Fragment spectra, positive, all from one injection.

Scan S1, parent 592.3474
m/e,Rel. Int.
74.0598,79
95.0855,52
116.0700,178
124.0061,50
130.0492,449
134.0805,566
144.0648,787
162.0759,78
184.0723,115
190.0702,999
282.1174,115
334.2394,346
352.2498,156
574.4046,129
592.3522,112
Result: Small ions: 162.0759 C6H12NO4+, 144.0648 C6H10NO3+, 134.0805 C5H12NO3+, 130.0492 C5H8NO3+, 116.0700 C5H10NO2+, 95.0855 C7H11+, 74.0598 C3H8NO+. Observed at 9.0 min.

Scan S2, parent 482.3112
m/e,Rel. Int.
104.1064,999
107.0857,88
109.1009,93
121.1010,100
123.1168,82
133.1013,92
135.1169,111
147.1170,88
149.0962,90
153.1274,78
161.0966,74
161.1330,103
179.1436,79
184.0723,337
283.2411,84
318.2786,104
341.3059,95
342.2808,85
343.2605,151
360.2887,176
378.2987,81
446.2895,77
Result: Small ions: 123.1168 C9H15+, 121.1010 C9H13+, 109.1009 C8H13+, 104.1064 C5H14NO+. Possible markers: 104.1064 (choline). Observed at 9.7 min.

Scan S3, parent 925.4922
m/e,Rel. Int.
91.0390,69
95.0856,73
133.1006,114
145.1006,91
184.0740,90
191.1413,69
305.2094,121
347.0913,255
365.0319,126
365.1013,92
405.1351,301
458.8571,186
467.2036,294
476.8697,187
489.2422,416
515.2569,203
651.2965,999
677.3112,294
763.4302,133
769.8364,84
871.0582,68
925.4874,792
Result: Small ions: 145.1006 C11H13+, 133.1006 C10H13+, 95.0856 C7H11+, 91.0390 C3H7O3+. Observed at 10.5 min.

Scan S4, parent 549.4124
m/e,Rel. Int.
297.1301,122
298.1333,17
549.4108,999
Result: Tentative composition C31H58NaO6+. This scan alone may not settle the call. Observed at 11.9 min.

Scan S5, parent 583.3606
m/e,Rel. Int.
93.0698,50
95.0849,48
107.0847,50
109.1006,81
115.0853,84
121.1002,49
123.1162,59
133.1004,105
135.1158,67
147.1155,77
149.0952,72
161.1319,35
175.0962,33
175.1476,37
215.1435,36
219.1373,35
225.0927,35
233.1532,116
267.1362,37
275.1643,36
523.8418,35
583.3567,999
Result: Small ions: 149.0952 C10H13O+, 135.1158 C10H15+, 133.1004 C10H13+, 123.1162 C9H15+, 121.1002 C9H13+, 109.1006 C8H13+, 107.0847 C8H11+, 93.0698 C7H9+. Observed at 10.5 min.

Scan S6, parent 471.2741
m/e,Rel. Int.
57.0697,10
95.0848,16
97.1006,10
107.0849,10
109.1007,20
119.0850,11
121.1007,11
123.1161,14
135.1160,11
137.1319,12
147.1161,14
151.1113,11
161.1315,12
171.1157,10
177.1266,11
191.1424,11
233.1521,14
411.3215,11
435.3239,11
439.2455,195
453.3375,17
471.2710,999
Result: Neutral losses: CH4O to 439.2455. Assigned ions: 439.2455 C27H35O5+, 233.1521 C15H21O2+, 147.1161 C11H15+, 123.1161 C9H15+, 109.1007 C8H13+, 95.0848 C7H11+. Tentative composition C28H39O6+. Observed at 10.6 min.
Candidates for C28H38O6 [M+H]+, with the chance of each: methyl lucidenate F, COC(=O)CCC(C)C1CC(=O)C2(C)C3=C(C(=O)CC12C)C1(C)CCC(=O)C(C)(C)C1CC3=O 0.21; methyl 20(21)-dehydrolucidenate A, C=C(CCC(=O)OC)C1CC(=O)C2(C)C3=C(C(=O)CC12C)C1(C)CCC(=O)C(C)(C)C1CC3O 0.08; none of these 0.71

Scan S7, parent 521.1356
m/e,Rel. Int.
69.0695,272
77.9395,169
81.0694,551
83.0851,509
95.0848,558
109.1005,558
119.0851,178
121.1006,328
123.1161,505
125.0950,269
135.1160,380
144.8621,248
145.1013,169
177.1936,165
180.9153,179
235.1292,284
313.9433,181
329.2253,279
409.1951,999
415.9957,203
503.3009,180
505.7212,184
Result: Small ions: 135.1160 C10H15+, 123.1161 C9H15+, 121.1006 C9H13+, 109.1005 C8H13+, 95.0848 C7H11+, 83.0851 C6H11+, 81.0694 C6H9+, 69.0695 C5H9+. Observed at 10.7 min.

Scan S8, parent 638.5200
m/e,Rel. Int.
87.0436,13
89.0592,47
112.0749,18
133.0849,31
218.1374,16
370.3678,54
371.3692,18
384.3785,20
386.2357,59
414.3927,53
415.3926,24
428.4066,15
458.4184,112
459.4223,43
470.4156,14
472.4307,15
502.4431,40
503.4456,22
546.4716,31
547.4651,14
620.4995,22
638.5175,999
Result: Small ions: 133.0849 C6H13O3+, 112.0749 C6H10NO+, 89.0592 C4H9O2+, 87.0436 C4H7O2+. Possible markers: 133.0849 (polyethylene glycol unit), 89.0592 (polyethylene glycol unit). Observed at 9.4 min.

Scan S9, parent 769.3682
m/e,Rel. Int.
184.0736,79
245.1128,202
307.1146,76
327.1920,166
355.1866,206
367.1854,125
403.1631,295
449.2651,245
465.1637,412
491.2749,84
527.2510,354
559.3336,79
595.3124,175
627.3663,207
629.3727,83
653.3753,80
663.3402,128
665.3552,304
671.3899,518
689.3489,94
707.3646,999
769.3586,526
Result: Neutral losses: H3PO4 to 671.3899. Observed at 9.8 min.

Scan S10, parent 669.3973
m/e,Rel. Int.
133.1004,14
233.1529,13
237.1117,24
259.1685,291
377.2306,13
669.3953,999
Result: Formula candidates: C37H58NaO9+ 0.24. Observed at 10.4 min.

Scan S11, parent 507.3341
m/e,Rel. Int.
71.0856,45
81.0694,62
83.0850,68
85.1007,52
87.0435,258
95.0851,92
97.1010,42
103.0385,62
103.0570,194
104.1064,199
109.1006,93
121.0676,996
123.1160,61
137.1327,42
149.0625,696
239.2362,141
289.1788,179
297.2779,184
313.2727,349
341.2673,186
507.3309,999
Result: Small ions: 123.1160 C9H15+, 109.1006 C8H13+, 104.1064 C5H14NO+, 103.0385 C4H7O3+, 95.0851 C7H11+, 87.0435 C4H7O2+, 83.0850 C6H11+, 81.0694 C6H9+. Possible markers: 104.1064 (choline). Observed at 9.2 min.

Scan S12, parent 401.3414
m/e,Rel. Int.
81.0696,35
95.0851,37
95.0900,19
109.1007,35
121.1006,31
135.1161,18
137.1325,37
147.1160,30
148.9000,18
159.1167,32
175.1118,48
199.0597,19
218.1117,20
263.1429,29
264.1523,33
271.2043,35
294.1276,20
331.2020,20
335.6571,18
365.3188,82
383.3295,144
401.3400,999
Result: Neutral losses: H2O to 383.3295, 2 H2O to 365.3188. Fragment formulas: 383.3295 C27H43O+, 365.3188 C27H41+, 175.1118 C12H15O+. C27H45O2+; most likely C27H44O2 as [M+H]+. No structure assigned. Observed at 11.4 min.
Candidates, with the chance of each: alfacalcidol, C=C1C(=CC=C2CCCC3(C)C2CCC3C(C)CCCC(C)C)CC(O)CC1O as [M+H]+ 0.25; 7-Oxocholesterol, CC(C)CCCC(C)C1CCC2C3C(=O)C=C4CC(O)CCC4(C)C3CCC12C as [M+H]+ 0.10; 7alpha,25-dihydroxycholesterol, CC(CCCC(C)(C)O)C1CCC2C3C(O)C=C4CC(O)CCC4(C)C3CCC12C as [M+H-H2O]+ 0.07; none of these 0.58

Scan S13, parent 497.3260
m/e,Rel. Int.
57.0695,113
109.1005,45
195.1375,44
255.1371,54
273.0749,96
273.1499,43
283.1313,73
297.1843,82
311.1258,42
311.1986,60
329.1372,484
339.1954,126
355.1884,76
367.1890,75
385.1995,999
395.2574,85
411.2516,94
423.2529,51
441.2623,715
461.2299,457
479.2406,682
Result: Neutral losses: C4H8 to 441.2623. Main product ions: 441.2623 C27H37O5+, 385.1995 C23H29O5+, 329.1372 C19H21O5+. Tentative composition C31H45O5+. Observed at 10.2 min.

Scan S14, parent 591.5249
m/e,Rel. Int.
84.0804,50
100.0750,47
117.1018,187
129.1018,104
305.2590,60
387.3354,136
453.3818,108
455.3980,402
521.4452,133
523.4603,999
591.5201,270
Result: Neutral losses: C5H8 to 523.4603. Formula candidates: C40H67N2O+ 0.65. If right, neutral C40H66N2O, [M+H]+. If C40H67N2O+: peaks explained: 523.4603 C35H59N2O+, 455.3980 C30H51N2O+, 117.1018 C5H13N2O+. Observed at 9.7 min.

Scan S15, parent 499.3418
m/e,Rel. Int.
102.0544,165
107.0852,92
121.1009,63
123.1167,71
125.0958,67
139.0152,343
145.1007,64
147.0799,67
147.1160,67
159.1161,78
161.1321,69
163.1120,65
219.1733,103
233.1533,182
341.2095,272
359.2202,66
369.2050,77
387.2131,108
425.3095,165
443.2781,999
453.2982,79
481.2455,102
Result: Neutral losses: C4H8 to 443.2781. Peaks explained: 443.2781 C27H39O5+, 341.2095 C22H29O3+, 233.1533 C15H21O2+, 219.1733 C15H23O+. Tentative composition C31H47O5+. Observed at 9.5 min.

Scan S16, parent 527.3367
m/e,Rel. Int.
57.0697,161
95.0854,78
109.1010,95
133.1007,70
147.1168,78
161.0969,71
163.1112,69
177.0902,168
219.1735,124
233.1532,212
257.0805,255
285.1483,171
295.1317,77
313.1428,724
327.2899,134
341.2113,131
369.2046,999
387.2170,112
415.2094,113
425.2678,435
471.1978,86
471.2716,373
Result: Neutral losses: C4H8 to 471.2716. Small ions: 163.1112 C11H15O+, 133.1007 C10H13+, 109.1010 C8H13+, 95.0854 C7H11+, 57.0697 C4H9+. Observed at 9.5 min.

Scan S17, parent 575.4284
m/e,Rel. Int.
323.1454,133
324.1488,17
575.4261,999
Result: Tentative composition C33H60NaO6+. Another ion of the same compound would help confirm this. Observed at 12.0 min.

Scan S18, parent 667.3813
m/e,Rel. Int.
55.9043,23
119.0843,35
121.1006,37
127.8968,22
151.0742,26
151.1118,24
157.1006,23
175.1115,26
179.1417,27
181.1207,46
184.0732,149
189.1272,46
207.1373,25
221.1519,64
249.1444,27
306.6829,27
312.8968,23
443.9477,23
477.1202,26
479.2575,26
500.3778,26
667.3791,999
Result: Small ions: 157.1006 C12H13+, 121.1006 C9H13+. Observed at 9.5 min.

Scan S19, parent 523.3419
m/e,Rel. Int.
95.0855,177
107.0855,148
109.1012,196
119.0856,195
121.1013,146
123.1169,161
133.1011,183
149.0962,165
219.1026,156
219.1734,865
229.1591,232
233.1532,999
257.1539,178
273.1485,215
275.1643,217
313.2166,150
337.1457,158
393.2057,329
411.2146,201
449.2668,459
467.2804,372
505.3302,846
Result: Neutral losses: H2O to 505.3302. Small ions: 133.1011 C10H13+, 119.0856 C9H11+, 109.1012 C8H13+, 107.0855 C8H11+, 95.0855 C7H11+. Observed at 10.4 min.

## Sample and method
Source given for the study: environmental samples
Mass spectrometer: LTQ Orbitrap Elite
Material: seawater or river water
Latitude and longitude as deposited: 32.87 N, 117.26 W
Setting: surf zone
Method: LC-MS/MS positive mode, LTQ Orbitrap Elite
Extract: PPL solid-phase extraction
Dataset: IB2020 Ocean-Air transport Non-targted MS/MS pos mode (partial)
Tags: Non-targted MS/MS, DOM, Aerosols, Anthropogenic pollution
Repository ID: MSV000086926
